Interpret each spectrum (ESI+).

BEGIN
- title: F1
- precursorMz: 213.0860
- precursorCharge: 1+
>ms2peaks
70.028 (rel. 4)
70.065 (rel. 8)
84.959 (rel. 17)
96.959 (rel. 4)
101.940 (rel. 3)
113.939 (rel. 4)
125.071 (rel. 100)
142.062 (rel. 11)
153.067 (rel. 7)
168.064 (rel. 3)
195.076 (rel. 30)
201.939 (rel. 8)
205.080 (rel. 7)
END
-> Likely formula C9H12N2O4 ([M+H]+, ion C9H13N2O4+). Likely class: Carboxylic acids and derivatives. This scan alone may not settle the call. (p = 0.80). Retention time: 2.2 min.
Possible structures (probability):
  O=C(O)CC1NC(=O)C2CCCN2C1=O as [M+H]+: 0.32
  Aspartyl-proline, NC(CC(=O)O)C(=O)N1CCCC1C(=O)O as [M+H-H2O]+: 0.03
  other: 0.65
Peak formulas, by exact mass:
  70.065 C4H8N+ (loss of C5H5NO4)
  125.071 C6H9N2O+ (loss of C3H4O3)
  195.076 C9H11N2O3+ (loss of H2O)

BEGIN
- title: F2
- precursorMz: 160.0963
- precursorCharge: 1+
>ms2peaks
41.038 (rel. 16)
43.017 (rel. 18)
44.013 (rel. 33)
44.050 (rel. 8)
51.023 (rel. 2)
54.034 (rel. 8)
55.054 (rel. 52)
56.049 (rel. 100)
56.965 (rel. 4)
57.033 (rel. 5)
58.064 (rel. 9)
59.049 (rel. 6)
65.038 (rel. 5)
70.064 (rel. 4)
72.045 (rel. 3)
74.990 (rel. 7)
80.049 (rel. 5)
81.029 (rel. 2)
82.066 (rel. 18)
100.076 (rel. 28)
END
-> [M+H]+ of C7H13NO3, probably C2:0 N-Acyl 5-aminovaleric acid, CC(=O)NCCCCC(=O)O. (p = 0.75). Retention time: 2.4 min.
Possible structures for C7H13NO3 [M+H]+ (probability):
  C2:0 N-Acyl 5-aminovaleric acid, CC(=O)NCCCCC(=O)O: 0.75
  other: 0.25
Peak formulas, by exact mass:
  41.038 C3H5+ (loss of C4H9NO3)
  43.017 C2H3O+ (loss of C5H11NO2)
  44.013 CH2NO+ (loss of C6H12O2)
  44.050 C2H6N+ (loss of C5H8O3)
  54.034 C3H4N+ (loss of C4H10O3)
  55.054 C4H7+ (loss of C3H7NO3)
  56.049 C3H6N+ (loss of C4H8O3)
  57.033 C3H5O+ (loss of C4H9NO2)
  58.064 C3H8N+ (loss of C4H6O3)
  59.049 C3H7O+ (loss of C4H7NO2)
  65.038 C5H5+ (loss of C2H9NO3)
  80.049 C5H6N+ (loss of C2H8O3)
  82.066 C5H8N+ (loss of C2H6O3)
  100.076 C5H10NO+ from *CCCNC(C)=O

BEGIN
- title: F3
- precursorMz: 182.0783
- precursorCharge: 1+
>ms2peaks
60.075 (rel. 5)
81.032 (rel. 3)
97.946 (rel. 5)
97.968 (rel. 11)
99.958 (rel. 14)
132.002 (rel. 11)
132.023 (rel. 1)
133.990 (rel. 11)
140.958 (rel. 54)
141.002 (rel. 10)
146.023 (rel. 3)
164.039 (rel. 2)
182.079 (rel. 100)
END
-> Ion formula probably C7H13NNaO3+. This scan alone may not settle the call. Some main peaks are unassigned, so the spectrum may be mixed. Retention time: 2.4 min.

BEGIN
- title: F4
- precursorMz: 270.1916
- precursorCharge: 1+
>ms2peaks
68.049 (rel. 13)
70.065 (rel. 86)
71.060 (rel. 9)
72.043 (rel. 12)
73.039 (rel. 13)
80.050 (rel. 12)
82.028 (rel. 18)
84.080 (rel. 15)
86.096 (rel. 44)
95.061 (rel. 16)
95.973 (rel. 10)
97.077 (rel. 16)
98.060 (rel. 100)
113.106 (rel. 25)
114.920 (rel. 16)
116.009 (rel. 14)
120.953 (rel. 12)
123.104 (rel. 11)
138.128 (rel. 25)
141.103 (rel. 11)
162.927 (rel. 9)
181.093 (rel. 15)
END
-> Tentatively cyclo(L-Leu-Arg), CC(C)CC1NC(=O)C(CCCNC(=N)N)NC1=O or a related isomer (C12H23N5O2, [M+H]+). This scan alone may not settle the call. (p = 0.51). Retention time: 2.5 min.
Possible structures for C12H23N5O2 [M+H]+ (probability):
  cyclo(L-Leu-Arg), CC(C)CC1NC(=O)C(CCCNC(=N)N)NC1=O: 0.39
  CCC(C)C1NC(=O)C(CCCNC(=N)N)NC1=O (in silico): 0.06
  other: 0.55
Peak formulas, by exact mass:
  68.049 C4H6N+
  70.065 C4H8N+
  71.060 C3H7N2+ (loss of C9H17N3O2)
  80.050 C5H6N+ (loss of C7H18N4O2)
  82.028 C4H4NO+ (loss of C8H20N4O)
  84.080 C5H10N+ (loss of C7H14N4O2)
  86.096 C5H12N+ (loss of C7H12N4O2)
  95.061 C5H7N2+ (loss of C7H17N3O2)
  98.060 C5H8NO+ (loss of C7H16N4O)
  138.128 C9H16N+ (loss of C3H8N4O2)

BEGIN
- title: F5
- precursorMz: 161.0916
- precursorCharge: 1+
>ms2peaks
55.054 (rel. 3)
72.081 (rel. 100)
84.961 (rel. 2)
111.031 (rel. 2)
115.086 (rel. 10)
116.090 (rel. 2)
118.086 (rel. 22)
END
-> [M+H]+ of C6H12N2O3, probably N-carbamoyl-valine, CC(C)C(NC(N)=O)C(=O)O. Likely class: Carboxylic acids and derivatives. (p = 0.79). Retention time: 2.6 min.
Possible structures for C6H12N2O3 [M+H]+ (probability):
  N-carbamoyl-valine, CC(C)C(NC(N)=O)C(=O)O: 0.79
  other: 0.21
Peak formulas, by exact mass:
  72.081 C4H10N+ valine immonium
  115.086 C5H11N2O+ (loss of CH2O2)
  118.086 C5H12NO2+ (loss of HNCO)

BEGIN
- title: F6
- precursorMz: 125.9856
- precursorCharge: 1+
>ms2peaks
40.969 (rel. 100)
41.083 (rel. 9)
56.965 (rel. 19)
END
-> Likely inorganic or metal-containing ion. (p = 0.80). Retention time: 2.7 min.

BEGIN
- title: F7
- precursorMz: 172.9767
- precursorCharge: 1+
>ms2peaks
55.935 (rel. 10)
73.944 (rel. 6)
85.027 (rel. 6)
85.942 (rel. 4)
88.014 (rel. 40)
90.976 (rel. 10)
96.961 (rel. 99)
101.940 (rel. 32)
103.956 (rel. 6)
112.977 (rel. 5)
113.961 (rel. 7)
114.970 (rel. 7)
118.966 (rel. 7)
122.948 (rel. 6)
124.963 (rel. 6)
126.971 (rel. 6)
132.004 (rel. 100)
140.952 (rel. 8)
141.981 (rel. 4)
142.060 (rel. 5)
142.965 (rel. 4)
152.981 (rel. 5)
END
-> Likely inorganic or metal-containing ion. (p = 0.80). Retention time: 2.8 min.

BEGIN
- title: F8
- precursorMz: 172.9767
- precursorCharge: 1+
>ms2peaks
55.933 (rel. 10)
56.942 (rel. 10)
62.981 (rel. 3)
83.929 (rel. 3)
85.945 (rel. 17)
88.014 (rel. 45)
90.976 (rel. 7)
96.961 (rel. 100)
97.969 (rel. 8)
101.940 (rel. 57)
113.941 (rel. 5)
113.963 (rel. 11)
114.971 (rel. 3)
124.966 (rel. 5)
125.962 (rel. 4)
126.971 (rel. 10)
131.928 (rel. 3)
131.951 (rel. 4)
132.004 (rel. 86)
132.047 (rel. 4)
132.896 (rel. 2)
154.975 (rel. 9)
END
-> Likely inorganic or metal-containing ion. (p = 0.80). Retention time: 3.4 min.

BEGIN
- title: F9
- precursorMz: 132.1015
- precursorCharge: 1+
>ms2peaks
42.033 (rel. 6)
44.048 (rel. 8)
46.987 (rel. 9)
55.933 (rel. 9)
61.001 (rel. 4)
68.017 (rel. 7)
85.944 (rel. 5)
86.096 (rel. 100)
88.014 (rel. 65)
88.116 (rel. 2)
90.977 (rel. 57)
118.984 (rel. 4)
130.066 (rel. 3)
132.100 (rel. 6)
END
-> Ion formula C6H14NO2+; adduct and structure open. This scan alone may not settle the call. Some main peaks are unassigned, so the spectrum may be mixed. Retention time: 3.6 min.

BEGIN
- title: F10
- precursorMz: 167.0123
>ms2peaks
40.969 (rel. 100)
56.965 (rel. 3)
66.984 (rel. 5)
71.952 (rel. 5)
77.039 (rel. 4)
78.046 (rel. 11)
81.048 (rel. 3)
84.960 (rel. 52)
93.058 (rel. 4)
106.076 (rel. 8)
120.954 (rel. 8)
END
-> Likely inorganic or metal-containing ion. (p = 0.80). Retention time: 3.7 min.

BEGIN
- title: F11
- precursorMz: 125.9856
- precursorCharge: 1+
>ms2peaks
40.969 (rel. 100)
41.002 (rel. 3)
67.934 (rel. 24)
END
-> Likely inorganic or metal-containing ion. This scan alone may not settle the call. (p = 0.78). Retention time: 3.8 min.

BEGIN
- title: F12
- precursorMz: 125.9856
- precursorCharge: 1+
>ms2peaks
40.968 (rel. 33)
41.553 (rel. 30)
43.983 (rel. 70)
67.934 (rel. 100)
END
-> Likely inorganic or metal-containing ion. This scan alone may not settle the call. (p = 0.78). Retention time: 3.9 min.

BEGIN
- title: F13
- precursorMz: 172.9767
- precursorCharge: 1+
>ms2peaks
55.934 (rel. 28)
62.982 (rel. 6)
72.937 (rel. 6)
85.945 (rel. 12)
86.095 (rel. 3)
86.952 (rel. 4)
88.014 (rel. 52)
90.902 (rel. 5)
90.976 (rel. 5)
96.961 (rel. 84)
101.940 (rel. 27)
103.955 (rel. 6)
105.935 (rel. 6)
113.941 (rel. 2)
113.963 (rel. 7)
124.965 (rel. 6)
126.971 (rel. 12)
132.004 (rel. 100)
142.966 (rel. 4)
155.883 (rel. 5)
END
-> Likely inorganic or metal-containing ion. (p = 0.80). Retention time: 3.9 min.

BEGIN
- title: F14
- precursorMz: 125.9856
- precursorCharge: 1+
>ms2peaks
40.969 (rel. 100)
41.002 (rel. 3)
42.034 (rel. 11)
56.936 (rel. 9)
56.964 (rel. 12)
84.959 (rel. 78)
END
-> Likely inorganic or metal-containing ion. (p = 0.80). Retention time: 4.0 min.

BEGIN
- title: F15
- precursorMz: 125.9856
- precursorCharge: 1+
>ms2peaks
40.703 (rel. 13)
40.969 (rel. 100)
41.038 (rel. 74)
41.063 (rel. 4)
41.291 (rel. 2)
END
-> Likely inorganic or metal-containing ion. This scan alone may not settle the call. (p = 0.78). Retention time: 4.1 min.

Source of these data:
Species: Aspergillus section Flavi
Mass spectrometer: Agilent Quadrupole Time-of-Flight LC/MS
Study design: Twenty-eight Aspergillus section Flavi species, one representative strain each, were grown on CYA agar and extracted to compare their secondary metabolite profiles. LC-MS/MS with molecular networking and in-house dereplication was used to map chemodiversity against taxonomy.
Run details: material: agar culture plugs; medium: Czapek yeast agar (CYA); extract: isopropanol:ethyl acetate (1:3) with 1% formic acid; time: 7 days
Project: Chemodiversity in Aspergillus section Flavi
